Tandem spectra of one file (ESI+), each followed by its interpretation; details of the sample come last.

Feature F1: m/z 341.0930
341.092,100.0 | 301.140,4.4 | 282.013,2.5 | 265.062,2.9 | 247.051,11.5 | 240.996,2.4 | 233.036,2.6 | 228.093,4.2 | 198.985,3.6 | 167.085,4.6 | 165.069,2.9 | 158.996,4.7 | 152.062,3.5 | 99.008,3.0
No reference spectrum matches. No formula scored well. Small ions: 99.008 C4H3O3+. tR 5.6 min.

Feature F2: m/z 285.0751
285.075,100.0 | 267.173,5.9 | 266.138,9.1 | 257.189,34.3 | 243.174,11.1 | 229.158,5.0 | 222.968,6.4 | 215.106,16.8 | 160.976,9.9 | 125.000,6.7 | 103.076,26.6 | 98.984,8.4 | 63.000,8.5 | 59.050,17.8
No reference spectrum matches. No formula scored well. Small ions: 103.076 C5H11O2+. tR 5.5 min.

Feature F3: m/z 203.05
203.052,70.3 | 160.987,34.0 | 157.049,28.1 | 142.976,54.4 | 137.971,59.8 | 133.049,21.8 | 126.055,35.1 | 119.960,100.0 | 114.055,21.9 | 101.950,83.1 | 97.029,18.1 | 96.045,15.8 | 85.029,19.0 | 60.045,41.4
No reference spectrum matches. No formula scored well. Small ions: 126.055 C6H8NO2+, 114.055 C5H8NO2+, 97.029 C5H5O2+, 96.045 C5H6NO+. tR 5.5 min.

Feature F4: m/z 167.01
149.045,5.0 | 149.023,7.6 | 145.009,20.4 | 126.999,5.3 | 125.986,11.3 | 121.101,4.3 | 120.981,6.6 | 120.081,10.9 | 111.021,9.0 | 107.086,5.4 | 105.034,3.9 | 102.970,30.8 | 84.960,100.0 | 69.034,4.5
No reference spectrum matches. No formula scored well. tR 5.7 min.

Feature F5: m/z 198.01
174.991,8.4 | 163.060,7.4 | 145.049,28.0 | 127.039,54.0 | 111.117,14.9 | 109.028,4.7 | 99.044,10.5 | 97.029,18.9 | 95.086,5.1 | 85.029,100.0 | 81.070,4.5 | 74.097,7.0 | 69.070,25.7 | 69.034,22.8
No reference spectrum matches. No formula scored well. tR 5.5 min.

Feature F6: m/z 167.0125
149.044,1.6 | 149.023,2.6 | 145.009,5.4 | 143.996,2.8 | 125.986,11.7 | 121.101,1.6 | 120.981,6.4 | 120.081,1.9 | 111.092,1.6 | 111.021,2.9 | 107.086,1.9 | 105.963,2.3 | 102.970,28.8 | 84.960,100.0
Reads as calcium adduct ion (CaC5H7N2O2+). tR 6.0 min.

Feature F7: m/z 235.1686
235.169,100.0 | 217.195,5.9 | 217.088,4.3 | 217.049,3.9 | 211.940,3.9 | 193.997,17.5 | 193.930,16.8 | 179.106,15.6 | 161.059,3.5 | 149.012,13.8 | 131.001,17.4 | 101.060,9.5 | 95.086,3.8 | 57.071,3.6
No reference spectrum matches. No formula scored well. Small ions: 101.060 C5H9O2+, 95.086 C7H11+. tR 5.5 min.

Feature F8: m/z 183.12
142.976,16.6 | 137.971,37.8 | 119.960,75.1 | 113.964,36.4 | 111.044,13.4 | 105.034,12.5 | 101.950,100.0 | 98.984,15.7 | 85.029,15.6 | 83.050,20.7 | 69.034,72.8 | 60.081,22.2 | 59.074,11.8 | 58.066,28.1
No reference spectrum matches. No formula scored well. tR 5.8 min.

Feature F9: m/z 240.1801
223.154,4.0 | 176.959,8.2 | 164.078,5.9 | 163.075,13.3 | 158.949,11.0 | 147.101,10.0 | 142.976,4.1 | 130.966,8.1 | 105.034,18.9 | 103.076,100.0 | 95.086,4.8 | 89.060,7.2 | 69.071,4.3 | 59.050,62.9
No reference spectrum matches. No formula scored well. tR 5.6 min.

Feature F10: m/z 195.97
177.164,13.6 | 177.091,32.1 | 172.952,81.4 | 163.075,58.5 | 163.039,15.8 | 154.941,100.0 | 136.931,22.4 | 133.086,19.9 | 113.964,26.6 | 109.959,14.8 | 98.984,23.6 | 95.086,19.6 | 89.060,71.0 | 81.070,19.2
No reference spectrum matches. No formula scored well. tR 5.6 min.

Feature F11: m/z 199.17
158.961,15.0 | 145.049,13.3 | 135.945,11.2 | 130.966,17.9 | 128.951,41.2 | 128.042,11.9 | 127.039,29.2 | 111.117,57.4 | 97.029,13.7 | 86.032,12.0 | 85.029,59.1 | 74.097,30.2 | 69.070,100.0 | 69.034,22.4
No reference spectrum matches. No formula scored well. Small ions: 111.117 C8H15+. tR 5.8 min.

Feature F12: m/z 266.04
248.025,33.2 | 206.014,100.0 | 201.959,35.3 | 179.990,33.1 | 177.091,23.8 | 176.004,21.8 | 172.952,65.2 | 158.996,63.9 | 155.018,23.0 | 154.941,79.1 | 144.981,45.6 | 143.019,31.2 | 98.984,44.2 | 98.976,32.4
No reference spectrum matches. No formula scored well. tR 5.8 min.

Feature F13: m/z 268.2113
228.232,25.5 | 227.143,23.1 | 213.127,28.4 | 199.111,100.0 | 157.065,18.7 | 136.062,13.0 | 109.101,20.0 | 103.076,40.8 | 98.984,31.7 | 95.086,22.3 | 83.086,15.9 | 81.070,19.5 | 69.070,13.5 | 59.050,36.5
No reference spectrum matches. No formula scored well. Small ions: 109.101 C8H13+, 95.086 C7H11+. tR 5.6 min.

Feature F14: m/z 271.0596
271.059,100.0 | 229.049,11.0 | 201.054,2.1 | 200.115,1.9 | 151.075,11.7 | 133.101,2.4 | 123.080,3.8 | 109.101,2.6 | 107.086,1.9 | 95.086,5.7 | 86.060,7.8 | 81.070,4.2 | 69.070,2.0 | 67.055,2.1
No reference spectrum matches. No formula scored well. tR 5.6 min.

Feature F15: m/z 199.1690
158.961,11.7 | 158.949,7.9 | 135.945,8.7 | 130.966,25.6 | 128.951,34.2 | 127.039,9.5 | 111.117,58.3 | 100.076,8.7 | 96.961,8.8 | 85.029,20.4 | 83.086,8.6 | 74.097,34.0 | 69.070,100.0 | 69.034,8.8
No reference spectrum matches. No formula scored well. Small ions: 111.117 C8H15+. tR 5.5 min.

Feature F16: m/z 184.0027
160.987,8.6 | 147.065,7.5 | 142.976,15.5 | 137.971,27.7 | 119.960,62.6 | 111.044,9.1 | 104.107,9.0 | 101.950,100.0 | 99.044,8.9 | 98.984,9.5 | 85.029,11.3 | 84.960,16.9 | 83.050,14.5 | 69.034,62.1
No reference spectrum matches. No formula scored well. tR 5.6 min.

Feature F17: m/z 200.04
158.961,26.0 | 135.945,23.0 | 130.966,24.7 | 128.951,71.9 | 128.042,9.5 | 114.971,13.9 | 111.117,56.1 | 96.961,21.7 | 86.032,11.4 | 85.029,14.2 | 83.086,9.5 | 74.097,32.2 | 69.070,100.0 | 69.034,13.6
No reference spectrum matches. No formula scored well. tR 6.0 min.

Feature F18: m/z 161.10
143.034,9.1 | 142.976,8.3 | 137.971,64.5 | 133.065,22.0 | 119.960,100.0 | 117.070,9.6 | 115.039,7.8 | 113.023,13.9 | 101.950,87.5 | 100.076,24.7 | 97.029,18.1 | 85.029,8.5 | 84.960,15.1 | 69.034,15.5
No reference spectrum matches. No formula scored well. tR 5.6 min.

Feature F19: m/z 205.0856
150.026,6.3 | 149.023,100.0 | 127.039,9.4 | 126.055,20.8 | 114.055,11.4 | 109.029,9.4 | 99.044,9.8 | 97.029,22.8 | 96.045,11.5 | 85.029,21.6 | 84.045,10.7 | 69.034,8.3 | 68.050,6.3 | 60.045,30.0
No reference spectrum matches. No formula scored well. Small ions: 127.039 C6H7O3+, 109.029 C6H5O2+, 99.044 C5H7O2+, 97.029 C5H5O2+. tR 5.5 min.

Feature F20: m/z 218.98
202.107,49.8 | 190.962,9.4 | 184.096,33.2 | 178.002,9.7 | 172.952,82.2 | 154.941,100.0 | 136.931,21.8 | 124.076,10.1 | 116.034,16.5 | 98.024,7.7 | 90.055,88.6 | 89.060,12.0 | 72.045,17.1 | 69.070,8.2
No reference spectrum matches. No formula scored well. Small ions: 98.024 C4H4NO2+. tR 5.5 min.

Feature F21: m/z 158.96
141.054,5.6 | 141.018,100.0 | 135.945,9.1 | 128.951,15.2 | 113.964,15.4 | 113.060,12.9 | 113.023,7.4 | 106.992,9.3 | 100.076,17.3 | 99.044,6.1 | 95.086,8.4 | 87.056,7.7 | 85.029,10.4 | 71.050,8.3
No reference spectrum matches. No formula scored well. tR 5.7 min.

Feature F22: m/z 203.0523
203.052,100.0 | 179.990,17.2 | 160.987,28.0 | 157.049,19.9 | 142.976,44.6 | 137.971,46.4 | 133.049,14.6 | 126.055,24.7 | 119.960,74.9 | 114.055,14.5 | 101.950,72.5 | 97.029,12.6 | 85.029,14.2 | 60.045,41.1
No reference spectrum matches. No formula scored well. Small ions: 133.049 C5H9O4+, 126.055 C6H8NO2+. tR 5.9 min.

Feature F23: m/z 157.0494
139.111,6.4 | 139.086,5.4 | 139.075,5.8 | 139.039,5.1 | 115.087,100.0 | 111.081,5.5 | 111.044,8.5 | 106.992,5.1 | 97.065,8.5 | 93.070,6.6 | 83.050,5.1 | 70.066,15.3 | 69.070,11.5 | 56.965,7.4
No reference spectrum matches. No formula scored well. Small ions: 139.039 C7H7O3+, 111.044 C6H7O2+, 97.065 C6H9O+. tR 5.6 min.

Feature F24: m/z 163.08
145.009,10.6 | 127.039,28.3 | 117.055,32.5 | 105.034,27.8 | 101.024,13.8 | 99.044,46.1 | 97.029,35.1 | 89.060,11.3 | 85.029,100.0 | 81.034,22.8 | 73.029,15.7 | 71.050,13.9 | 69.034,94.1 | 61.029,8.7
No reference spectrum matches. No formula scored well. Small ions: 89.060 C4H9O2+. tR 5.5 min.

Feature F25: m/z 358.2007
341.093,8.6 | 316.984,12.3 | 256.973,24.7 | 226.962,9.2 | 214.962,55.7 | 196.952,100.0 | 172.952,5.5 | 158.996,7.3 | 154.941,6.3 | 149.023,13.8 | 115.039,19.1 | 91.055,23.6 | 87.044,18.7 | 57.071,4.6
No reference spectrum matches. No formula scored well. Small ions: 115.039 C5H7O3+, 91.055 C7H7+, 87.044 C4H7O2+. Possible markers: 91.055 (benzyl or tropylium). tR 5.7 min.

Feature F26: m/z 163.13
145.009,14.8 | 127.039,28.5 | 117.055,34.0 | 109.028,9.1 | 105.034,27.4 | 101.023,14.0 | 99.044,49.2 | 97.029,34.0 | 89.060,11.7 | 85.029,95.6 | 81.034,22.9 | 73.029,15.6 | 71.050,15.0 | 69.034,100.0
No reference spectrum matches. No formula scored well. Small ions: 89.060 C4H9O2+. tR 5.6 min.

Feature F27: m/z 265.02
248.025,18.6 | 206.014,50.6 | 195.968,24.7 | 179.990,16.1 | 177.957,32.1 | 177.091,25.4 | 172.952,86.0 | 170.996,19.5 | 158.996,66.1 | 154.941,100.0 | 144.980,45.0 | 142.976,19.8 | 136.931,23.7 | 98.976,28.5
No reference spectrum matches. No formula scored well. tR 5.8 min.

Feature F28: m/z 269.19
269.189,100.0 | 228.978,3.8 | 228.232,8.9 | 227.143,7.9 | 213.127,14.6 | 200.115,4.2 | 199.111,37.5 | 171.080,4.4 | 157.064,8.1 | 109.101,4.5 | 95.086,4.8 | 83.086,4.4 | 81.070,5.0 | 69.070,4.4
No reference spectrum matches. No formula scored well. Small ions: 171.080 C12H11O+, 109.101 C8H13+, 95.086 C7H11+. tR 5.5 min.

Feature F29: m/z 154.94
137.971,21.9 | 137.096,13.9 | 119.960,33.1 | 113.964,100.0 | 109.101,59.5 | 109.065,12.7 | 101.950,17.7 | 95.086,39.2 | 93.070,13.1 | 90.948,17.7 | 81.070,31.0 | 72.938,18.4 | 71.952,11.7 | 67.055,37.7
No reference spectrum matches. No formula scored well. tR 6.0 min.

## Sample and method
Sample origin: Aspergillus wentii
MS platform: Q Exactive
Study design: Fungal artificial chromosome mass spectrometry (FAC-MS) study in which Aspergillus species extracts are used to detect metabolites from heterologously expressed biosynthetic gene clusters. Runs cover A. aculeatus, A. terreus and A. wentii, four each.
Project: FAC-MS A terreus
